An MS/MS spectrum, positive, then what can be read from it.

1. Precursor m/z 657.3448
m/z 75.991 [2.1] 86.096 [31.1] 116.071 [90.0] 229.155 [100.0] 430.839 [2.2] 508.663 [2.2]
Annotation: Tentative formulas, best first: C28H53N2O15+ (90% of fragment height). Low-mass fragments fit 116.071 C5H10NO2+, 86.096 C5H12N+. Often a marker: 86.096 (leucine or isoleucine immonium); isomers are possible. Observed at 1.1 min.

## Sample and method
Species: Cucumis melo and Bacillus subtilis
Acquired on: Q Exactive
Preparation in this study: Root extracts from bacterized melon seeds after 5 days, analysed by LC-MS/MS on a Q Exactive.
Time: 5 days
Strain: FZB42
Material: seed root
Setting: root position: inicio
Study: Bacterized roots 3
